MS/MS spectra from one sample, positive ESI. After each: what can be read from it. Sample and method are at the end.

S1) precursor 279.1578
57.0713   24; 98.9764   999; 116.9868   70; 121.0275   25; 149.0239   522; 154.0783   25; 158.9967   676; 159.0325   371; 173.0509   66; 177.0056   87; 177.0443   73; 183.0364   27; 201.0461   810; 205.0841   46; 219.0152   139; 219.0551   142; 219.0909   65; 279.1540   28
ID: Best ion formula, uncertain: C16H23O4+. May be an in-source fragment. Much of the strong signal is not assigned to this ion. tR 250 s.

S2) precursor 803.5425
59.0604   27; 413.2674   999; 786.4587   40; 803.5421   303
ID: Best ion formula, uncertain: C48H76NaO8+. tR 252 s.

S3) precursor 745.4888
163.1120   41 = C11H15O+; 219.1744   999 = C15H23O+; 672.4034   26; 728.4617   119 = C44H62N3O6+ (loss of NH3); 745.4895   810 = C44H65N4O6+ precursor
ID: Tentatively CC(C)(C)c1cc(Cn2c(=O)n(Cc3cc(C(C)(C)C)c(O)c(C(C)(C)C)c3)c(=O)n(Cc3cc(C(C)(C)C)c(O)c(C(C)(C)C)c3)c2=O)ccc1O (C44H61N3O6, [M+NH4]+). tR 259 s.
Structure candidates for C44H61N3O6 [M+NH4]+, most likely first: 0.67 CC(C)(C)c1cc(Cn2c(=O)n(Cc3cc(C(C)(C)C)c(O)c(C(C)(C)C)c3)c(=O)n(Cc3cc(C(C)(C)C)c(O)c(C(C)(C)C)c3)c2=O)ccc1O | 0.33 other

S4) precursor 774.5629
184.0733   258 = C5H15NO4P+; 756.5524   694 = C42H79NO8P+ (loss of H2O); 774.5620   999 = C42H81NO9P+ precursor
ID: Best ion formula, uncertain: C42H81NO9P+. tR 270 s.

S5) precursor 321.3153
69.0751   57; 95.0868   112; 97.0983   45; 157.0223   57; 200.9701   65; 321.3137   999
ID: The ion is C22H41O+. This scan alone may not settle the call. tR 278 s.

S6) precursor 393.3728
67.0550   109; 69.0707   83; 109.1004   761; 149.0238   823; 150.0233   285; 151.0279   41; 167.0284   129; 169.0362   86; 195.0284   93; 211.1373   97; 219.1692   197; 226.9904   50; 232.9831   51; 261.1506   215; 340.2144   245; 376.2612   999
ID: By mass alone: 69.0707 C5H9+, 67.0550 C5H7+. Formula: undetermined. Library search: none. tR 279 s.

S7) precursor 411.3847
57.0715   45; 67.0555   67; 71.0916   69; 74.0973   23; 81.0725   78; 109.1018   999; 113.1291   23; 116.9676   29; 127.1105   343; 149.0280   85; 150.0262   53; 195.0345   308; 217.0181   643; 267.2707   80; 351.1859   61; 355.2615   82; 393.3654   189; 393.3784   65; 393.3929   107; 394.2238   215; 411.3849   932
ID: Best ion formula, uncertain: C26H51O3+. tR 280 s.

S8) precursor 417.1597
57.0717   29; 83.0503   10 = C5H7O+; 147.0209   17 = C5H8O3P+; 147.1171   88 = C11H15+; 159.0806   19 = C11H11O+; 161.1321   7 = C12H17+; 165.0320   7; 187.1109   7 = C13H15O+; 193.0417   11; 205.0414   11; 213.1653   12 = C16H21+; 215.1434   54 = C15H19O+; 223.0519   81; 229.0024   71 = C5H11O6P2+; 241.0633   11; 243.1754   14 = C17H23O+; 271.2064   63; 279.1149   95; 281.1289   5; 297.1256   7; 305.0339   57 = C11H15O6P2+; 335.1785   135 = C19H28O3P+ (loss of H3O3P); 361.0953   151 = C15H23O6P2+ (loss of C4H8); 417.1604   999 = C19H31O6P2+ precursor
ID: Likely CC(C)(C)c1ccc(OP2OCC3(COP(O)OC3)CO2)c(C(C)(C)C)c1 (C19H30O6P2, [M+H]+). tR 281 s.
Structure candidates for C19H30O6P2 [M+H]+, most likely first: 0.79 CC(C)(C)c1ccc(OP2OCC3(COP(O)OC3)CO2)c(C(C)(C)C)c1 | 0.21 other

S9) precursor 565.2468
215.1419   25; 223.0514   165; 241.0629   22; 271.2051   38 = C19H27O+; 279.1157   106; 297.1265   21; 335.1772   63; 397.0601   44 = C17H19O7P2+; 453.1220   188 = C21H27O7P2+; 509.1857   745 = C25H35O7P2+ (loss of C4H8); 565.2480   999 = C29H43O7P2+ precursor
ID: Best ion formula, uncertain: C29H43O7P2+. tR 289 s.

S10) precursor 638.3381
213.1635   21; 215.1431   55 = C15H19O+; 223.0513   80; 241.0624   21; 241.1953   25; 243.1742   26; 271.2052   123 = C19H27O+; 279.1139   118; 297.1251   26; 335.1762   186; 397.0599   51 = C17H19O7P2+; 433.1537   37; 453.1207   155 = C21H27O7P2+; 509.1822   344 = C25H35O7P2+; 565.2444   477 = C29H43O7P2+ (loss of C4H11N); 619.3188   42; 621.3073   999 = C33H51O7P2+ (loss of NH3); 622.3571   36; 622.7272   40; 622.9411   61; 623.1346   56; 623.3230   36; 638.3336   98 = C33H54NO7P2+ precursor
ID: Best ion formula, uncertain: C33H54NO7P2+. tR 292 s.
Structure candidates for C33H50O7P2 [M+NH4]+, most likely first: 0.39 CC(C)(C)c1ccc(OP2OCC3(CO2)COP(=O)(Oc2ccc(C(C)(C)C)cc2C(C)(C)C)OC3)c(C(C)(C)C)c1 | 0.61 other

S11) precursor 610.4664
165.0904   314 = C10H13O2+; 431.3891   999 = C29H51O2+; 593.4324   102; 593.4680   27; 610.4695   405 = C35H64NO7+ precursor
ID: Tentatively Cc1c(C)c2c(c(C)c1OC1OC(CO)C(O)C(O)C1O)CCC(C)(CCCC(C)CCCC(C)CCCC(C)C)O2 or a related isomer (C35H60O7, [M+NH4]+). tR 300 s.
Structure candidates for C35H60O7 [M+NH4]+, most likely first: 0.68 Cc1c(C)c2c(c(C)c1OC1OC(CO)C(O)C(O)C1O)CCC(C)(CCCC(C)CCCC(C)CCCC(C)C)O2 | 0.05 Cc1c(C)c2c(c(C)c1OC1OC(C(O)CO)C(O)C1O)CCC(C)(CCCC(C)CCCC(C)CCCC(C)C)O2 | 0.27 other

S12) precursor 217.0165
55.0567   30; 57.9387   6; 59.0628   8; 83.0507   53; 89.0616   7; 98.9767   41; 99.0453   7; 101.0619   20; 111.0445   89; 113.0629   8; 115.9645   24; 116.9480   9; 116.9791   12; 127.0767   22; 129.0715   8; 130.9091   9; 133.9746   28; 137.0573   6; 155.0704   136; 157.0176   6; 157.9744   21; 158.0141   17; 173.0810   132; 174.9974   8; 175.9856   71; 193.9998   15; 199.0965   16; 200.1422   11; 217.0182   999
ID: By mass alone: 99.0453 C5H7O2+, 83.0507 C5H7O+. Formula: undetermined. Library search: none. tR 305 s.

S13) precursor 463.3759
57.0729   21; 73.0507   24; 121.0636   30 = C8H9O+; 195.0363   99; 206.1220   30; 298.9492   48; 342.0206   26; 403.3612   42 = C27H47O2+ (loss of C2H4O2); 422.3227   14; 430.0743   29; 430.0971   43; 445.3715   343 = C29H49O3+ (loss of H2O); 446.1262   121; 463.3771   999 = C29H51O4+ precursor
ID: Best ion formula, uncertain: C29H51O4+. Another ion of the same compound would help confirm this. tR 308 s.

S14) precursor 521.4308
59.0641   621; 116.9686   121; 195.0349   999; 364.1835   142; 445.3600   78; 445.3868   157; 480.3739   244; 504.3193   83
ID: Best ion formula, uncertain: C31H57N2O4+. Another ion of the same compound would help confirm this. tR 309 s.

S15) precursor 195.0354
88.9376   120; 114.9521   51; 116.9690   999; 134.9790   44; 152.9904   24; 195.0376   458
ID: Reads as inorganic or metal-containing ion. tR 310 s.

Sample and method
Method: positive mode
Run type: pooled QC
Project: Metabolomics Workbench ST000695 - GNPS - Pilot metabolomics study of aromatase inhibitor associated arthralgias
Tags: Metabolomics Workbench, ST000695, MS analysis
